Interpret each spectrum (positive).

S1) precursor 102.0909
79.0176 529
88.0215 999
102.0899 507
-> Ion formula C5H12NO+; adduct and structure open. A better scan would help confirm this. Some main peaks are unassigned, so the spectrum may be mixed. Elutes at 1.2 min.

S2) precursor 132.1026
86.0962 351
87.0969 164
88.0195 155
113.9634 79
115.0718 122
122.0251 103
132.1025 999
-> Ion formula C6H14NO2+; adduct and structure open. A better scan would help confirm this. Elutes at 1.4 min.

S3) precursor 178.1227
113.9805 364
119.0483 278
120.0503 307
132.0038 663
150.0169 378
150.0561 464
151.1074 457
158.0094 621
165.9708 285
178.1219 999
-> Mass differences fit C3H9N to 119.0483. No confident formula. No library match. Elutes at 1.4 min.

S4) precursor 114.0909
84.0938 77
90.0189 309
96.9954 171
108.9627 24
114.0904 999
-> Ion formula probably C6H12NO+. A better scan would help confirm this. Elutes at 1.7 min.

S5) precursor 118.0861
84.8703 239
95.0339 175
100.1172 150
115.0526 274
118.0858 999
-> Ion formula probably C5H12NO2+. A better scan would help confirm this. Elutes at 1.8 min.

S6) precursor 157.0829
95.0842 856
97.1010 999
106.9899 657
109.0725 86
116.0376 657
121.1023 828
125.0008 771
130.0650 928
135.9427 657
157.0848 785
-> Ion formula probably C6H14NaO3+. This spectrum alone may not be enough to confirm it. Some main peaks are unassigned, so the spectrum may be mixed. Elutes at 2.1 min.

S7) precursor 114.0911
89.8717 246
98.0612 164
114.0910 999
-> Ion formula C6H12NO+; adduct and structure open. A better scan would help confirm this. Elutes at 2.1 min.

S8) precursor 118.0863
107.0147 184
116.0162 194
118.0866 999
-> Ion formula probably C5H12NO2+. A better scan would help confirm this. Elutes at 2.4 min.

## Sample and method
Acquired on: maXis
Sample metadata: method: C18 reversed phase, positive mode, maXis; run type: blank
Study: Surferbiome Ireland
Keywords: surfer, american gut
Accession: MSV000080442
